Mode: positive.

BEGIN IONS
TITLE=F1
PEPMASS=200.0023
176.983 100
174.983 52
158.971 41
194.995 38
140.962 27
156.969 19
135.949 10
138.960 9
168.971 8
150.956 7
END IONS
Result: Likely inorganic or metal-containing ion. Elutes at 0.1 min.

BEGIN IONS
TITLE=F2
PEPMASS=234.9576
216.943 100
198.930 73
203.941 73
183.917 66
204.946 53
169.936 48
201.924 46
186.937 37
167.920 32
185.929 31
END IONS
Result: Likely inorganic or metal-containing ion. Elutes at 0.2 min.

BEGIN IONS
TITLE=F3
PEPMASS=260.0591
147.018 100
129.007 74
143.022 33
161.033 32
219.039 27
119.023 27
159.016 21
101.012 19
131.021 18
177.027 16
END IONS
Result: Formula candidates: C10H14NO5S+ (80% of fragment height). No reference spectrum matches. Elutes at 0.3 min.

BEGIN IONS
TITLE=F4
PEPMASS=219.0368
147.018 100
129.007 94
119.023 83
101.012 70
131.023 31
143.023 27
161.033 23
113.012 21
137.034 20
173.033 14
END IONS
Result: Formula candidates: C5H7N4O6+ (81% of fragment height). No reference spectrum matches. Elutes at 0.3 min.

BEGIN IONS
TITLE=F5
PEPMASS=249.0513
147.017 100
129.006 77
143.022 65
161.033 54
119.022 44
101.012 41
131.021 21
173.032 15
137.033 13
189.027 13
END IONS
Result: Probably not a sample metabolite as such: calcium adduct ion, CaC11H14N2Cl+. Elutes at 0.3 min.

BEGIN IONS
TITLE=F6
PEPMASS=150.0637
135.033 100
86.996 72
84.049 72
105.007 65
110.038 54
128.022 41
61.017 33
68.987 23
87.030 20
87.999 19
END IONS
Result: Mass differences fit C2H7N to 105.007. Formula: undetermined. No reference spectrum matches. Elutes at 0.4 min.

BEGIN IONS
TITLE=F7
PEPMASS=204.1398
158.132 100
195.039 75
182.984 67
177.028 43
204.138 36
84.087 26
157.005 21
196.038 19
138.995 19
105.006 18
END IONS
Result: Tentative composition C13H18NO+. The call may need more than this one scan. Much of the strong signal is not assigned to this ion. Elutes at 0.4 min.

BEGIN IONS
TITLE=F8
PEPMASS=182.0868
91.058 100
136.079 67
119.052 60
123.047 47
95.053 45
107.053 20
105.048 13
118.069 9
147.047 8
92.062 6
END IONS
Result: Formula candidates: C6H16NO3S+ (67% of fragment height). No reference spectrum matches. Elutes at 0.5 min.

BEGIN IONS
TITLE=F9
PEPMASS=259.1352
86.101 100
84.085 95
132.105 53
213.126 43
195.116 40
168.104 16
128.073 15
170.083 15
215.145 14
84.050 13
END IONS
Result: Mass differences fit CO2 to 215.145. Formula: undetermined. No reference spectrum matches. Elutes at 0.6 min.

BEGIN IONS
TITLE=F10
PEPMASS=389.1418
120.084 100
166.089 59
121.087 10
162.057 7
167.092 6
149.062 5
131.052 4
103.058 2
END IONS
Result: Formula: undetermined. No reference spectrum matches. Elutes at 0.9 min.

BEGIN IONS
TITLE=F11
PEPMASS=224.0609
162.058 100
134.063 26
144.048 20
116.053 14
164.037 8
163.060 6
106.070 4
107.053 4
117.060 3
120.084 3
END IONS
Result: Formula candidates: C7H14NO5S+ (74% of fragment height). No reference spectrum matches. Elutes at 0.9 min.

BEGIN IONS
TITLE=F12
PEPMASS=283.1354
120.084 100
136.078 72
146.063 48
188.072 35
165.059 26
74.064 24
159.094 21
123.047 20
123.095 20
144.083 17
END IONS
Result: Formula: undetermined. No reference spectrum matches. Elutes at 1.0 min.

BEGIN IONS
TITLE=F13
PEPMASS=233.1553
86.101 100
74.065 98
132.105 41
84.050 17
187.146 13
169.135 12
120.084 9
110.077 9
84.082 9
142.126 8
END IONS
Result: Low-mass fragments fit 84.082 C5H10N+. Formula: undetermined. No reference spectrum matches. Elutes at 1.3 min.

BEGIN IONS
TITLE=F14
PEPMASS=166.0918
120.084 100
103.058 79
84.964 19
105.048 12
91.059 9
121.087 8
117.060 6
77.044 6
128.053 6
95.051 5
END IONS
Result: Formula candidates: C6H16NO2S+ (55% of fragment height). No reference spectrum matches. Elutes at 1.4 min.

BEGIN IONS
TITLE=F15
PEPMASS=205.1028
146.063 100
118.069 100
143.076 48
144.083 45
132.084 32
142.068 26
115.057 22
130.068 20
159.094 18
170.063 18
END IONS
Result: Formula candidates: C8H17N2O2S+ (70% of fragment height). The first would be C8H16N2O2S as [M+H]+. Under C8H17N2O2S+: assigned ions: 170.063 C8H12NOS+, 146.063 C6H12NOS+, 142.068 C7H12NS+, 132.084 C6H14NS+, 130.068 C6H12NS+, 118.069 C5H12NS+, 115.057 C6H11S+. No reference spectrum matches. Elutes at 1.9 min.

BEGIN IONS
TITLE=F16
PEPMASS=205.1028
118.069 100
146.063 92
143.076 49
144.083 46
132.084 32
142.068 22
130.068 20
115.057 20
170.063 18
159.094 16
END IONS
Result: Formula candidates: C8H17N2O2S+ (64% of fragment height). The first would be C8H16N2O2S as [M+H]+. Under C8H17N2O2S+: fragment formulas: 146.063 C6H12NOS+, 142.068 C7H12NS+, 132.084 C6H14NS+, 130.068 C6H12NS+, 118.069 C5H12NS+, 115.057 C6H11S+. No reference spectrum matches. Elutes at 2.2 min.

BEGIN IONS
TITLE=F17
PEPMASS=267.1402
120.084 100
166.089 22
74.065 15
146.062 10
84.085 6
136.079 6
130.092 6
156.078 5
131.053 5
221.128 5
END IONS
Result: Tentative composition C18H19O2+. The call may need more than this one scan. Much of the strong signal is not assigned to this ion. Elutes at 2.4 min.

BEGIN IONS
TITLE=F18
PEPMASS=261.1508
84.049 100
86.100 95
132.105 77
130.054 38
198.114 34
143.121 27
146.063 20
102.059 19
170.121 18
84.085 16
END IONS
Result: Formula: undetermined. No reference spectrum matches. Elutes at 2.5 min.

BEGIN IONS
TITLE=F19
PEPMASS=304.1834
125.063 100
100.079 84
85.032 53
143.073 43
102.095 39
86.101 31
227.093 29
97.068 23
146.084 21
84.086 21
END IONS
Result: Formula: undetermined. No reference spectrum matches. Elutes at 2.6 min.

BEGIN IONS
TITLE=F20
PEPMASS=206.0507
178.052 100
132.048 85 C5H10NOS+ loss of C2H2O3
160.042 25 C6H10NO2S+ loss of CH2O2
118.068 13 C5H12NS+ loss of C2O4
146.063 12
144.083 7
143.076 6
179.056 6
104.054 5 C4H10NS+
133.051 5
END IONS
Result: Tentative composition C7H12NO4S+. A better scan would help confirm this. Elutes at 2.6 min.

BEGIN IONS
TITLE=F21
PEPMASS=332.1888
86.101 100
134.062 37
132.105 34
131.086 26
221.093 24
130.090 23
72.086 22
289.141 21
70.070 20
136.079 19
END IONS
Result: Tentative composition C19H26NO4+. A better scan would help confirm this. Much of the strong signal is not assigned to this ion. Elutes at 2.8 min.

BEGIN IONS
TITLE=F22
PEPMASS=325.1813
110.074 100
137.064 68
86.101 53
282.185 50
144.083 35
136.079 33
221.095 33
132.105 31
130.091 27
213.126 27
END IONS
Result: Formula: undetermined. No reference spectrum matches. Elutes at 2.8 min.

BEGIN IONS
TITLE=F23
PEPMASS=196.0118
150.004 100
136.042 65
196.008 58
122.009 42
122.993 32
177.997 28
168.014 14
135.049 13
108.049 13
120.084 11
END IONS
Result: Formula candidates: C5H10NO3S2+ (51% of fragment height). The first would be C5H9NO3S2 as [M+H]+. Under C5H10NO3S2+: assigned ions: 168.014 C4H10NO2S2+, 150.004 C4H8NOS2+, 136.042 C4H10NO2S+, 122.993 C3H7OS2+, 122.009 C3H8NS2+, 108.049 C3H10NOS+. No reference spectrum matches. Elutes at 2.8 min.

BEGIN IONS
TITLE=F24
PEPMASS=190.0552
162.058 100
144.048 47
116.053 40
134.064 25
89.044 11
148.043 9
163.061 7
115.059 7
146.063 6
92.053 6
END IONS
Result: Likely metal adduct ion. Elutes at 2.8 min.

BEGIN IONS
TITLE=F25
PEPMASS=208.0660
162.058 100 C6H12NO2S+ loss of CH2O2
144.048 28 C6H10NOS+ loss of CH2O2 + H2O
134.063 18 C5H12NOS+ loss of C2H2O3
116.053 15 C5H10NS+ loss of C2H4O4
148.042 8 C5H10NO2S+ loss of C2H4O2
163.061 7
92.054 2
145.051 2
END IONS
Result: C7H14NO4S+; most likely C7H13NO4S as [M+H]+. No structure assigned. Likely class: Carboxylic acids and derivatives. Elutes at 2.8 min.

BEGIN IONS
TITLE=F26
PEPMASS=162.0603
116.053 100 C5H10NS+ loss of CH2O2
144.048 67 C6H10NOS+ loss of H2O
162.058 48 precursor
89.043 36 C4H9S+ loss of C2H3NO2
134.063 36 C5H12NOS+ loss of CO
107.053 12 C4H11OS+ loss of C2HNO
117.058 9
133.055 8
106.069 7 C4H12NS+ loss of C2O2
145.052 6
END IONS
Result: Tentative composition C6H12NO2S+. A better scan would help confirm this. Elutes at 2.8 min.

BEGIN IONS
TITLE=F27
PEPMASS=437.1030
230.045 100
162.058 32
282.031 16
231.048 12
264.020 8
208.063 5 C10H10NO4+
190.053 4 C10H8NO3+
246.010 4
163.061 4
283.034 2
END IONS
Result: Tentative composition C20H18N2NaO8+. Elutes at 2.9 min.

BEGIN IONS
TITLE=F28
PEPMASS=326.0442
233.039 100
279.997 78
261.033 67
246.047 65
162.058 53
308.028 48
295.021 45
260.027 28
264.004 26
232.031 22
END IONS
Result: Likely metal adduct ion. Elutes at 2.9 min.

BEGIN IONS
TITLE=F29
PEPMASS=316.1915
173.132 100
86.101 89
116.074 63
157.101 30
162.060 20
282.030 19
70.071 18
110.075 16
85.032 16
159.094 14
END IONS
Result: Tentative composition C14H26N3O5+. A better scan would help confirm this. Much of the strong signal is not assigned to this ion. Elutes at 2.9 min.

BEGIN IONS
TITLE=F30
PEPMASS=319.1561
277.131 100 C13H17N4O3+ loss of CH2N2
259.121 32 C13H15N4O2+ loss of CH4N2O
302.126 32 C14H16N5O3+ loss of NH3
231.078 25 C12H11N2O3+ loss of C2H8N4
151.126 17
278.224 16
284.114 15 C14H14N5O2+ loss of H2O + NH3
278.134 12
233.142 8 C12H17N4O+ loss of C2H2N2O2
235.182 8
END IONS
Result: Tentative composition C14H19N6O3+. A better scan would help confirm this. Elutes at 3.0 min.

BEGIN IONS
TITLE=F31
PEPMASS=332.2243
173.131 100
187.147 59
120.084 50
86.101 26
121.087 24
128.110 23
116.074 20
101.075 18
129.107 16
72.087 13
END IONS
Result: Tentative composition C20H30NO3+. The call may need more than this one scan. Elutes at 3.0 min.

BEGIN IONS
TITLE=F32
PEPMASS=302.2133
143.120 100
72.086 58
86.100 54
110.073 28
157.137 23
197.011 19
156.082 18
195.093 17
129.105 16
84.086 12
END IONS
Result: Low-mass fragments fit 156.082 C11H10N+. Formula: undetermined. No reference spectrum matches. Elutes at 3.1 min.

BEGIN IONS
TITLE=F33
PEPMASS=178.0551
178.053 100 precursor
132.047 87 C5H10NOS+ loss of CH2O2
110.064 15
146.063 10
104.053 9 C4H10NS+ loss of C2H2O3
136.043 9 C4H10NO2S+ loss of C2H2O
160.040 8
133.050 7
128.054 7
108.049 5 C3H10NOS+ loss of C3H2O2
END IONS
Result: Tentative composition C6H12NO3S+. Elutes at 3.1 min.

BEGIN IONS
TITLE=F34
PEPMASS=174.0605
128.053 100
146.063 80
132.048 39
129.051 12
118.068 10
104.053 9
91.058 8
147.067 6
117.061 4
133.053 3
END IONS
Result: Formula candidates: C7H12NO2S+ (71% of fragment height). Under C7H12NO2S+: peaks explained: 146.063 C6H12NOS+, 132.048 C5H10NOS+, 128.053 C6H10NS+, 118.068 C5H12NS+, 104.053 C4H10NS+, 91.058 C4H11S+. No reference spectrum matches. Elutes at 3.2 min.

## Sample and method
Source: Mus musculus
Instrument: impact
Treatment: Trypanosoma cruzi infection (CL+Luc)
Latitude and longitude as deposited: 32.84 N, 117.26 W
Time: day 14 post-infection
Material: feces
Extract: 50% methanol
Infection phase: post
Method: LC-MS C18 positive ESI, maXis Impact
Health: Chagas disease (infected)
